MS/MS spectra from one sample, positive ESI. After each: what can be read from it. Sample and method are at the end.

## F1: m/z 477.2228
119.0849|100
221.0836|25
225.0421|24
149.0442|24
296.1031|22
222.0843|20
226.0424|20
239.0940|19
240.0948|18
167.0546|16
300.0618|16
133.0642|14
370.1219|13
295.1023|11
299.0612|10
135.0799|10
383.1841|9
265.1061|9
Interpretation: Small ions: 149.0442 C5H9O5+, 135.0799 C9H11O+, 119.0849 C9H11+. tR 13.3 min.

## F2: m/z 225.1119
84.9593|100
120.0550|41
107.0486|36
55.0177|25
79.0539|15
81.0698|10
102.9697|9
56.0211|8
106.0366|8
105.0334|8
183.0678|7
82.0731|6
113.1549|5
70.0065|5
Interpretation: Precursor loses C6H10O4 to 79.0539. The ion is C12H17O4+. A better scan would help confirm this. Some main peaks are unassigned, so the spectrum may be mixed. tR 13.3 min.

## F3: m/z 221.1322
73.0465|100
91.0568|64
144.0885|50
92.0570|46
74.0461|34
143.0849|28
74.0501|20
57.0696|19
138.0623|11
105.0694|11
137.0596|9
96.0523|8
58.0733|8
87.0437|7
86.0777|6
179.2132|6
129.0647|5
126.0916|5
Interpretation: Precursor loses C6H6 to 143.0849. Tentative composition C17H17+. This spectrum alone may not be enough to confirm it. Some main peaks are unassigned, so the spectrum may be mixed. tR 13.3 min.

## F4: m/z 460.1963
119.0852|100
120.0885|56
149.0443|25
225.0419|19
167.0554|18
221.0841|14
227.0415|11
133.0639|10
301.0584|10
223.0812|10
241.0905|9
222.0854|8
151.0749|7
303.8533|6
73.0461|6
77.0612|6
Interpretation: Small ions: 149.0443 C5H9O5+, 119.0852 C9H11+. tR 13.3 min.

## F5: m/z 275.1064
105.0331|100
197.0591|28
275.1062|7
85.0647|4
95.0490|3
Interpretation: Precursor loses C6H6 to 197.0591. Tentative composition C19H15O2+. Likely class: Benzene and substituted derivatives. Estimated probability 0.83. tR 13.3 min.
Ranked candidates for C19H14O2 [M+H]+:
  0.13 [4-(4-hydroxyphenyl)phenyl]-phenylmethanone, O=C(c1ccccc1)c1ccc(-c2ccc(O)cc2)cc1
  0.09 9-phenylxanthen-9-ol, OC1(c2ccccc2)c2ccccc2Oc2ccccc21
  0.78 other

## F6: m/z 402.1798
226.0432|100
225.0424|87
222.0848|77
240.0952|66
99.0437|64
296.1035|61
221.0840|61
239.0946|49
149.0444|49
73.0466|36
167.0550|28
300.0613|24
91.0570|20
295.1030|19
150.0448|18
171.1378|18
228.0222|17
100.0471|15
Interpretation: Small ions: 171.1378 C10H19O2+, 149.0444 C5H9O5+, 99.0437 C5H7O2+. tR 13.3 min.

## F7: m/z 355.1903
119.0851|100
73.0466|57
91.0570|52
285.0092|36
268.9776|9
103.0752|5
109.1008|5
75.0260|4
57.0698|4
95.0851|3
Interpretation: Reads as siloxane background ion. Estimated probability 0.95. tR 13.3 min.

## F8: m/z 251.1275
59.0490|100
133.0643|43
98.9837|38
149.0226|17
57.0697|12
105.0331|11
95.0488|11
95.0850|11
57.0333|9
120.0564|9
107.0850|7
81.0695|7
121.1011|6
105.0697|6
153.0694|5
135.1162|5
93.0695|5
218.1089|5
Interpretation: Likely formula C14H18O4 ([M+H]+, ion C14H19O4+). Estimated probability 0.89. tR 13.4 min.
Ranked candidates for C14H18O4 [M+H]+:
  0.26 Dipropyl phthalate, CCCOC(=O)c1ccccc1C(=O)OCCC
  0.06 CC1COC(c2ccc(C3OCC(C)O3)cc2)O1
  0.03 ethyl 2-(4-acetylphenoxy)-2-methylpropanoate, CCOC(=O)C(C)(C)Oc1ccc(C(C)=O)cc1
  0.03 CC(C)(O)C(=O)c1ccc(C(=O)C(C)(C)O)cc1
  0.62 other

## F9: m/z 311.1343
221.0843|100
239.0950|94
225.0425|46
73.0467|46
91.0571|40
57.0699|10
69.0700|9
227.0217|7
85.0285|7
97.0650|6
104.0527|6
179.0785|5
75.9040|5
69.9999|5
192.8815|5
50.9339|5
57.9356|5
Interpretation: Reads as siloxane background ion. Estimated probability 0.95. tR 13.4 min.

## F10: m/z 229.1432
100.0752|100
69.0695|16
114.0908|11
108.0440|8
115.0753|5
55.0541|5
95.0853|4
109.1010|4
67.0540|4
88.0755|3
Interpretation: Tentative composition C12H21O4+. This ion alone may not settle the call. Some main peaks are unassigned, so the spectrum may be mixed. tR 13.4 min.

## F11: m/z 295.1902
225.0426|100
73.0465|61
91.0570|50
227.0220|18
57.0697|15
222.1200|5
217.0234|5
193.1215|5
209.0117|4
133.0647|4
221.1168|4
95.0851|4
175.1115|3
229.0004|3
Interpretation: Reads as siloxane background ion. Estimated probability 0.95. tR 13.4 min.

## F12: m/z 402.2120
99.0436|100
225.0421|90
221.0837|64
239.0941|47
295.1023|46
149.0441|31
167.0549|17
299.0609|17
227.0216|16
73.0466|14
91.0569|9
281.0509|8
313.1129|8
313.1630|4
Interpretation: Reads as siloxane background ion. Estimated probability 0.95. tR 13.4 min.

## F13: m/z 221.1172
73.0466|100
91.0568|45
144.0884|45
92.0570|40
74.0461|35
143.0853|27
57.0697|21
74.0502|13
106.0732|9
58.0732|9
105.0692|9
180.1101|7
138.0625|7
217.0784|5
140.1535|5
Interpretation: Main product ions: 143.0853 C11H11+, 57.0697 C4H9+. Likely formula C13H16O3 ([M+H]+, ion C13H17O3+). Some main peaks are unassigned, so the spectrum may be mixed. tR 13.4 min.

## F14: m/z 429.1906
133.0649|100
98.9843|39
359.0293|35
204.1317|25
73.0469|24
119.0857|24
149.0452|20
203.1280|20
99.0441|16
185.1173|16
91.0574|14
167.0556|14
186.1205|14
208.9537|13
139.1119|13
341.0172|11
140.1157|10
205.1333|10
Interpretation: Small ions: 149.0452 C6H5N4O+, 119.0857 C9H11+, 99.0441 C5H7O2+. tR 13.4 min.

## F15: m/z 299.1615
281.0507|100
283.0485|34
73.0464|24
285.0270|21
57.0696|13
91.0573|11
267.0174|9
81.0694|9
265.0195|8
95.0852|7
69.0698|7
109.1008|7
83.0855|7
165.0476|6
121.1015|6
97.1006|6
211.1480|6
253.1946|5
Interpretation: The ion is C17H24NaO3+. This ion alone may not settle the call. tR 13.4 min.

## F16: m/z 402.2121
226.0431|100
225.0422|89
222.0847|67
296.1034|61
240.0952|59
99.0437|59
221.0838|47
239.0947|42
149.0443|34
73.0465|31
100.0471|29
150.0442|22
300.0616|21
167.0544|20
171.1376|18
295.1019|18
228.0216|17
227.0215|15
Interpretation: Reads as siloxane background ion. A better scan would help confirm this. Estimated probability 0.93. tR 13.5 min.

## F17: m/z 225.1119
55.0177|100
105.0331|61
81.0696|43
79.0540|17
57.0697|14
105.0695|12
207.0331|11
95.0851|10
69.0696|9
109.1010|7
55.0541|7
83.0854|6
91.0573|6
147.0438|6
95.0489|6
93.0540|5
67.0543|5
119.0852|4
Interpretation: Precursor loses C6H10O4 to 79.0540. Likely formula C12H16O4 ([M+H]+, ion C12H17O4+). Estimated probability 0.90. tR 13.5 min.
Ranked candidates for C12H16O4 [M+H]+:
  0.08 (2-prop-2-enoyloxycyclohexyl) prop-2-enoate, C=CC(=O)OC1CCCCC1OC(=O)C=C
  0.08 (4-prop-2-enoyloxycyclohexyl) prop-2-enoate, C=CC(=O)OC1CCC(OC(=O)C=C)CC1
  0.03 (3-prop-2-enoyloxycyclohexyl) prop-2-enoate, C=CC(=O)OC1CCCC(OC(=O)C=C)C1
  0.81 other

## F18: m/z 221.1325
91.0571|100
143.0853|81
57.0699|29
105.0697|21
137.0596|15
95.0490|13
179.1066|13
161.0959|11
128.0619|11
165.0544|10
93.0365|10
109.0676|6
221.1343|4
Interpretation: Precursor loses C6H6 to 143.0853. Tentative composition C17H17+. This spectrum alone may not be enough to confirm it. Some main peaks are unassigned, so the spectrum may be mixed. tR 13.5 min.

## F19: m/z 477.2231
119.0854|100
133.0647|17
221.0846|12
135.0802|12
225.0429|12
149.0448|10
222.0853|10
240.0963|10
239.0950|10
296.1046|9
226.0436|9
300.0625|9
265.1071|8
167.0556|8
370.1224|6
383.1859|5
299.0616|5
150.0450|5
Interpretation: Small ions: 167.0556 C6H7N4O2+, 135.0802 C9H11O+, 119.0854 C9H11+. tR 13.5 min.

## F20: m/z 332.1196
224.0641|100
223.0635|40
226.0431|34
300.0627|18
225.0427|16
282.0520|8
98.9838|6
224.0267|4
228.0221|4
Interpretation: Reads as siloxane background ion. A better scan would help confirm this. Estimated probability 0.93. tR 13.5 min.

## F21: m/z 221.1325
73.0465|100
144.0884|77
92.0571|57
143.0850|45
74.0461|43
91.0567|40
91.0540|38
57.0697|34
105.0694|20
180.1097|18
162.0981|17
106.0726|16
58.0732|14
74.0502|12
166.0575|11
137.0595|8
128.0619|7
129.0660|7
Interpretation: Precursor loses C6H6 to 143.0850. Tentative composition C17H17+. This spectrum alone may not be enough to confirm it. Some main peaks are unassigned, so the spectrum may be mixed. tR 13.5 min.

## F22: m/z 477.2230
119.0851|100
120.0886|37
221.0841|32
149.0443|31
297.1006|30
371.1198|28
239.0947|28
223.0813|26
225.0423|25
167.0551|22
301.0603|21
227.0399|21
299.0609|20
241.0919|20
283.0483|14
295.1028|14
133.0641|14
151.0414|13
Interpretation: Small ions: 149.0443 C5H9O5+, 119.0851 C9H11+. tR 13.5 min.

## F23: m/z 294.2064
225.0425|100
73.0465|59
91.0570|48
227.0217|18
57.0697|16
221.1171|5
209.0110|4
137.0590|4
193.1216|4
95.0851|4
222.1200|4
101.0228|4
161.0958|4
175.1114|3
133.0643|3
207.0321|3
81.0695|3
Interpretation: Peaks explained: 221.1171 C13H17O3+, 57.0697 C4H9+. Tentative composition C17H28NO3+. Some main peaks are unassigned, so the spectrum may be mixed. tR 13.5 min.

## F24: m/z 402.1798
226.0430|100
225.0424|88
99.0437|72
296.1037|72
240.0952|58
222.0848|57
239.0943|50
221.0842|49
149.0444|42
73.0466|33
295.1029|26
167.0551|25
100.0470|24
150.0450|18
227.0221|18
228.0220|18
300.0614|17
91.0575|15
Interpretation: Small ions: 149.0444 C5H9O5+, 99.0437 C5H7O2+. tR 13.5 min.

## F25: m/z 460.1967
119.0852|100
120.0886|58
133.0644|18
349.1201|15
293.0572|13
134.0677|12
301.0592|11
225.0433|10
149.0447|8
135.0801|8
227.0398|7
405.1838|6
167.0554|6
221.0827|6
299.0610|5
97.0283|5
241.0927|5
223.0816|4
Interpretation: Small ions: 135.0801 C9H11O+, 119.0852 C9H11+. tR 13.5 min.

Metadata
Sample origin: Homo sapiens
MS platform: Orbitrap Eclipse
This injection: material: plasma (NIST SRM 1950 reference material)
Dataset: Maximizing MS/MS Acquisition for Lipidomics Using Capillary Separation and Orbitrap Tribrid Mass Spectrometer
